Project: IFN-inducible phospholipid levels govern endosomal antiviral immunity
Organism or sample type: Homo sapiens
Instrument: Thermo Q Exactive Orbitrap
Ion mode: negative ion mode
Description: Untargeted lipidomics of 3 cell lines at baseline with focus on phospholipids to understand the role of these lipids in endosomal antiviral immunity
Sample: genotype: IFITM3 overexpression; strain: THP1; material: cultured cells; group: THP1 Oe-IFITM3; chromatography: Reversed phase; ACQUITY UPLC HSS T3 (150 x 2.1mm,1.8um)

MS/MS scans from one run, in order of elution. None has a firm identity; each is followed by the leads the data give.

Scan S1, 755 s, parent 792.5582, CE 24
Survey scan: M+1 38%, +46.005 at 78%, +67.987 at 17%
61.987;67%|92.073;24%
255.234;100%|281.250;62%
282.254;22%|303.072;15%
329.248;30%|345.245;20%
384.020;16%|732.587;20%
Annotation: Ion formula probably C45H79NO8P-.
Peak formulas, by exact mass: 329.248 C22H33O2- | 281.250 C18H33O2- | 255.234 C16H31O2-

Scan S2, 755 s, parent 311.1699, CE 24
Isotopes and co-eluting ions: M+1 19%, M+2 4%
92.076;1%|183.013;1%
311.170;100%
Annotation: C17H27O3S-; most likely C17H28O3S as [M-H]-. No structure assigned. A better scan would help confirm this.
Peak formulas, by exact mass: 311.170 C17H27O3S- (precursor) | 183.013 C8H7O3S-

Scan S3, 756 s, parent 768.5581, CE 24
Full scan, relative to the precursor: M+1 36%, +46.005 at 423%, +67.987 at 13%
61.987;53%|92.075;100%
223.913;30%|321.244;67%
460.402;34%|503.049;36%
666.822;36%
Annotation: Ion formula probably C43H79NO8P-. Another ion of the same compound would help confirm this.

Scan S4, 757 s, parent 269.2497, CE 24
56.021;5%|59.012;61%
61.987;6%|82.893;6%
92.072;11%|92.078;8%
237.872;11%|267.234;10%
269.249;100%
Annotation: C17H33O2-; most likely C17H34O2 as [M-H]-. No structure assigned. The spectrum may be mixed.

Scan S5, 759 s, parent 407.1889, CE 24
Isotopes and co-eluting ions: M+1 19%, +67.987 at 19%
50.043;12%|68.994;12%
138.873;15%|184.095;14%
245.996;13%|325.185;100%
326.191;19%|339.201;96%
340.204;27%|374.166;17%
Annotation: Ion formula probably C20H32NaO5S-. Another ion of the same compound would help confirm this.
Peak formulas, by exact mass: 339.201 C19H31O3S- | 325.185 C18H29O3S-

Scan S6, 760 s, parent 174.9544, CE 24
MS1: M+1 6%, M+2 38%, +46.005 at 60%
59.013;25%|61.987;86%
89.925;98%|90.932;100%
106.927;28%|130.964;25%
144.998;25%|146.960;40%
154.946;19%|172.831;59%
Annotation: Reads as inorganic or metal-containing ion.

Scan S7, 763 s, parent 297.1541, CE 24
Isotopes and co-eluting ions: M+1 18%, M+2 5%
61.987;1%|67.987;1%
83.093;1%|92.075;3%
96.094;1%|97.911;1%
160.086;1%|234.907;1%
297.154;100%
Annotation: Composition C16H25O3S-; not identified further. A better scan would help confirm this.

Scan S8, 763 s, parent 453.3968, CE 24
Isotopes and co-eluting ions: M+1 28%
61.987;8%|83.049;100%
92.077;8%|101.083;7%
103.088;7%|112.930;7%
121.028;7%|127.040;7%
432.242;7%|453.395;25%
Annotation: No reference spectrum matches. Formula: undetermined.

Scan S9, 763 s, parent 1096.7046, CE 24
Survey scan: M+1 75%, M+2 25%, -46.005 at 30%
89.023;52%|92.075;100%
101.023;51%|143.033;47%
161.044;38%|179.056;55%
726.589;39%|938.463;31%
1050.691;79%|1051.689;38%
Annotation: Ion formula probably C55H102NO20-.

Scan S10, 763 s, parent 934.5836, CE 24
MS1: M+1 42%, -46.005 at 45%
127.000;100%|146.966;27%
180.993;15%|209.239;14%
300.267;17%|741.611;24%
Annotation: Ion formula probably C49H86NNaO12P-. Another ion of the same compound would help confirm this.

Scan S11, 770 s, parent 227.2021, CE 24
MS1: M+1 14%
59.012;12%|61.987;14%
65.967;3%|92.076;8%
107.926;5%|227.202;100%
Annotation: Composition C14H27O2-; not identified further. Possibly formed in the source.

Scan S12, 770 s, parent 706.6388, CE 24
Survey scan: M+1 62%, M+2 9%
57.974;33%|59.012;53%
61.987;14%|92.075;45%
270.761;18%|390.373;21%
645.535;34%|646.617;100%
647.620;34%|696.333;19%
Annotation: Composition C44H84NO5-; not identified further.

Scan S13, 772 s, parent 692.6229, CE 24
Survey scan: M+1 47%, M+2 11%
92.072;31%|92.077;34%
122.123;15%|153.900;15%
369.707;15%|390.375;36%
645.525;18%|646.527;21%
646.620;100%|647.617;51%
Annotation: Ion formula probably C43H82NO5-. A better scan would help confirm this.

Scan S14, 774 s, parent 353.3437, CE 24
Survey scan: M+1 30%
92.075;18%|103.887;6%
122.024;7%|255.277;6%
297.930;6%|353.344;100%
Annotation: Ion formula probably C23H45O2-.

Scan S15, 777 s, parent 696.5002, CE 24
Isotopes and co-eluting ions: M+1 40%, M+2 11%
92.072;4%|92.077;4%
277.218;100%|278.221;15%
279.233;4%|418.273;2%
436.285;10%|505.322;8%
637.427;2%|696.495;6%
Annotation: C39H71NO7P-; most likely C39H72NO7P as [M-H]-. No structure assigned.
Peak formulas, by exact mass: 696.495 C39H71NO7P- (precursor) | 436.285 C21H43NO6P- | 279.233 C18H31O2- | 277.218 C18H29O2-
